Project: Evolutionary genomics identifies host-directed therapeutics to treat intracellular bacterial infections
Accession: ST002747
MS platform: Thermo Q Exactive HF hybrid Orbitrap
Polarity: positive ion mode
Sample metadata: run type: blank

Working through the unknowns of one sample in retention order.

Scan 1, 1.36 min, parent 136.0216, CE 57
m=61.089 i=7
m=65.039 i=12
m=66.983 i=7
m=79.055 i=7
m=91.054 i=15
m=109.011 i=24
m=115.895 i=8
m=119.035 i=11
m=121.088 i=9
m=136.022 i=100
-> Composition C7H6NS+; not identified further. The spectrum may be mixed.

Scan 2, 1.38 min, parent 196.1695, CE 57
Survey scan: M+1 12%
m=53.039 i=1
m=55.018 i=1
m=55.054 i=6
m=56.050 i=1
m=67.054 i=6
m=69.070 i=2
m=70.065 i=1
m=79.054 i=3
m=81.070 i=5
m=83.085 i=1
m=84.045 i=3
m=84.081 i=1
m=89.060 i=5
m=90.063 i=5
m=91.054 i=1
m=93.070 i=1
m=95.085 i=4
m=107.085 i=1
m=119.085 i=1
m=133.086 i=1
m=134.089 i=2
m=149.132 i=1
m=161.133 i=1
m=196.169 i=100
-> Likely formula C12H21NO ([M+H]+, ion C12H22NO+).
Structure candidates for C12H21NO [M+H]+, most likely first: 0.16 5-[(E)-oct-1-enyl]pyrrolidin-2-one, CCCCCCC=CC1CCC(=O)N1; 0.84 not listed
Assigned peaks: 196.169 precursor; 161.133 C12H17+ loss of H2O + NH3; 149.132 C11H17+ loss of CH5NO; 119.085 C9H11+ loss of C3H11NO; 107.085 C8H11+ loss of C4H11NO; 95.085 C7H11+ loss of C5H11NO; 93.070 C7H9+ loss of C5H13NO; 91.054 C7H7+ loss of C5H15NO; 84.081 C5H10N+ loss of C7H12O; 84.045 C4H6NO+ loss of C8H16; 83.085 C6H11+ loss of C6H11NO; 81.070 C6H9+ loss of C6H13NO; 79.054 C6H7+ loss of C6H15NO; 70.065 C4H8N+ loss of C8H14O; 69.070 C5H9+ loss of C7H13NO; 67.054 C5H7+ loss of C7H15NO; 56.050 C3H6N+ loss of C9H16O; 55.054 C4H7+ loss of C8H15NO; 55.018 C3H3O+ loss of C9H19N; 53.039 C4H5+ loss of C8H17NO

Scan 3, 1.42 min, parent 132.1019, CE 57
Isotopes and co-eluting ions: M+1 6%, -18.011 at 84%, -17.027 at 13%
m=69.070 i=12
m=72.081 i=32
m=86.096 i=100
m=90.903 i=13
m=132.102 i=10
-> [M+H]+ of C6H13NO2; a weak lead is Leucine, CC(C)CC(N)C(=O)O or something close to it. Likely class: Carboxylic acids and derivatives.
Structure candidates for C6H13NO2 [M+H]+, most likely first: 0.27 Leucine, CC(C)CC(N)C(=O)O; 0.09 Isoleucine, CCC(C)C(N)C(=O)O; 0.64 not listed
Assigned peaks: 132.102 precursor; 86.096 C5H12N+ loss of CH2O2; 72.081 C4H10N+ loss of C2H4O2; 69.070 C5H9+ loss of CH5NO2

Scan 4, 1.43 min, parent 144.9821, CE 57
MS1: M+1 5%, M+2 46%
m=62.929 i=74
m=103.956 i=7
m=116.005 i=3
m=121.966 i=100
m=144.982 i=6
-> Reads as inorganic or metal-containing ion.

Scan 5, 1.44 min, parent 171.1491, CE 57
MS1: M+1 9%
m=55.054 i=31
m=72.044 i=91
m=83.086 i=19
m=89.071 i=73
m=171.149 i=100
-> Likely formula C9H18N2O ([M+H]+, ion C9H19N2O+).
Structure candidates for C9H18N2O [M+H]+, most likely first: 0.28 3-Cyclohexyl-1,1-dimethylurea, CN(C)C(=O)NC1CCCCC1; 0.72 not listed
Assigned peaks: 171.149 precursor; 89.071 C3H9N2O+ loss of C6H10; 83.086 C6H11+ loss of C3H8N2O; 72.044 C3H6NO+ loss of C6H13N; 55.054 C4H7+ loss of C5H12N2O

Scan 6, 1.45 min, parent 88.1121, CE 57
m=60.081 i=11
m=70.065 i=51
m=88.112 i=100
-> Likely formula C5H13N ([M+H]+, ion C5H14N+). The spectrum may be mixed.

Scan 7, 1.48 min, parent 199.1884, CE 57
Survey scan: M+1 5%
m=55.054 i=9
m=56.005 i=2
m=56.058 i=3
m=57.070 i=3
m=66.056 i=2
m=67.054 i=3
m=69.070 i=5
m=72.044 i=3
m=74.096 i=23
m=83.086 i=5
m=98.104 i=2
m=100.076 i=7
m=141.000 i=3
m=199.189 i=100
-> Tentatively Azacyclotridecan-2-one, O=C1CCCCCCCCCCCN1 (C12H23NO, [M+H]+). What was isolated is the M+1 isotope of that ion.

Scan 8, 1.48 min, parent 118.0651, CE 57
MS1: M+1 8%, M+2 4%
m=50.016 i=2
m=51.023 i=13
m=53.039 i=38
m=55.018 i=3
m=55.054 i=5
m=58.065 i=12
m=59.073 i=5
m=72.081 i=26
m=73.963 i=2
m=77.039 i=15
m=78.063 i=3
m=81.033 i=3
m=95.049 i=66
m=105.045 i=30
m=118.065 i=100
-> Composition C8H8N+; not identified further.

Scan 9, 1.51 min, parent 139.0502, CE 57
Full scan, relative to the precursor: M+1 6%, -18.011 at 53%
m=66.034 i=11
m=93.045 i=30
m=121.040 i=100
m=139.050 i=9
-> [M+H]+ of C6H6N2O2; probably Urocanic acid, O=C(O)C=Cc1cnc[nH]1 or a near isomer. Likely class: Azoles.
Structure candidates for C6H6N2O2 [M+H]+, most likely first: 0.39 Urocanic acid, O=C(O)C=Cc1cnc[nH]1; 0.61 not listed
Assigned peaks: 139.050 precursor; 121.040 C6H5N2O+ loss of H2O; 93.045 C5H5N2+ loss of CH2O2; 66.034 C4H4N+ loss of C2H3NO2

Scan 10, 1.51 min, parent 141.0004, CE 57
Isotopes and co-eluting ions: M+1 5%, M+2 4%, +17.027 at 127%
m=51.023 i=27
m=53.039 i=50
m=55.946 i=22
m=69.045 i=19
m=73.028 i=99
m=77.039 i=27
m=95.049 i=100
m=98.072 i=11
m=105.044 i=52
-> Composition C6H5O2S+; not identified further.

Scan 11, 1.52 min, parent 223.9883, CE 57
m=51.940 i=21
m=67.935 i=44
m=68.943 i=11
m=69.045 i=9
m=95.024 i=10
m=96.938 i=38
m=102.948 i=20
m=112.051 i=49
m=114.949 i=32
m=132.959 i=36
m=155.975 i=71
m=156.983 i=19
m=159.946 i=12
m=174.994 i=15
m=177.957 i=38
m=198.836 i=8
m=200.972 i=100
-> Reads as inorganic or metal-containing ion.

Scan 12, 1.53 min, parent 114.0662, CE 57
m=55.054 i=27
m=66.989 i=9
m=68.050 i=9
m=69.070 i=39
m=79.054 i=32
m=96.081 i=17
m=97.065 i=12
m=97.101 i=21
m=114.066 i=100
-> Best ion formula, uncertain: C4H8N3O+. The spectrum may be mixed.

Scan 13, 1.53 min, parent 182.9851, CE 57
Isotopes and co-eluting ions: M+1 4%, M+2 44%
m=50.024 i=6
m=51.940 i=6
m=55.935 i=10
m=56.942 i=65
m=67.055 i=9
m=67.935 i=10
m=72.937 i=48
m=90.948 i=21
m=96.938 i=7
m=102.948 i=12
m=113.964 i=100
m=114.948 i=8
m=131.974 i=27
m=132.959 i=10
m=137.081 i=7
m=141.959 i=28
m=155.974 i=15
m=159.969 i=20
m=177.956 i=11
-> Reads as inorganic or metal-containing ion.

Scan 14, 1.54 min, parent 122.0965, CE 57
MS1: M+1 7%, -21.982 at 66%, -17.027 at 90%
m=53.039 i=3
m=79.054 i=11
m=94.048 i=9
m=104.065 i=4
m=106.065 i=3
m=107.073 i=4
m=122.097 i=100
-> Likely formula C8H11N ([M+H]+, ion C8H12N+).
Structure candidates for C8H11N [M+H]+, most likely first: 0.16 2,4,6-Trimethylpyridine, Cc1cc(C)nc(C)c1; 0.84 not listed
Assigned peaks: 122.097 precursor; 107.073 C7H9N+•; 106.065 C7H8N+ loss of CH4; 79.054 C6H7+ loss of C2H5N; 53.039 C4H5+ loss of C4H7N

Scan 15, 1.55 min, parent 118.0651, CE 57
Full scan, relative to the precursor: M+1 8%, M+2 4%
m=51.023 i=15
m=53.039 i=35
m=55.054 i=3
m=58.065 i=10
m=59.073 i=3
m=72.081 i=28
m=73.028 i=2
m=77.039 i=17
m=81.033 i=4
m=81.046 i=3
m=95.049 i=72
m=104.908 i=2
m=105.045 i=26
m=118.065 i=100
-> Composition C8H8N+; not identified further.

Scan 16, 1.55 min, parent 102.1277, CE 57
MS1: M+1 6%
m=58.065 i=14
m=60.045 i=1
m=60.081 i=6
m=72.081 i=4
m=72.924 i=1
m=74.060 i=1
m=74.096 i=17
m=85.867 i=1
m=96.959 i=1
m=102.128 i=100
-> Likely Triethylamine, CCN(CC)CC (C6H15N, [M+H]+). Likely class: Organonitrogen compounds.
Structure candidates for C6H15N [M+H]+, most likely first: 0.75 Triethylamine, CCN(CC)CC; 0.25 not listed
Assigned peaks: 102.128 precursor; 74.096 C4H12N+ loss of C2H4; 72.081 C4H10N+ loss of C2H6; 60.081 C3H10N+ loss of C3H6; 58.065 C3H8N+ loss of C3H8

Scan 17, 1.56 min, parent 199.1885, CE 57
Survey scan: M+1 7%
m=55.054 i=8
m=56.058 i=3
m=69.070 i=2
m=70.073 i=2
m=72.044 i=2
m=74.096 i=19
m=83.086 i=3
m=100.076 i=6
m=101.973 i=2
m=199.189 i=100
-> Likely Azacyclotridecan-2-one, O=C1CCCCCCCCCCCN1 (C12H23NO, [M+H]+). What was isolated is the M+1 isotope of that ion.

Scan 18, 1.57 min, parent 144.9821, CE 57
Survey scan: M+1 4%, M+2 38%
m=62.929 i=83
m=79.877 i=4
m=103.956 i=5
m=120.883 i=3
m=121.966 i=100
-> Reads as inorganic or metal-containing ion.

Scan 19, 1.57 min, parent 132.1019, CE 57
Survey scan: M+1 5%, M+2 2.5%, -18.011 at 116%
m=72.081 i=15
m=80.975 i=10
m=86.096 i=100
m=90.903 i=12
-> Likely formula C6H13NO2 ([M+H]+, ion C6H14NO2+). Likely class: Carboxylic acids and derivatives.
Structure candidates for C6H13NO2 [M+H]+, most likely first: 0.30 Isoleucine, CCC(C)C(N)C(=O)O; 0.04 Leucine, CC(C)CC(N)C(=O)O; 0.66 not listed
Assigned peaks: 86.096 C5H12N+ loss of CH2O2; 72.081 C4H10N+ loss of C2H4O2
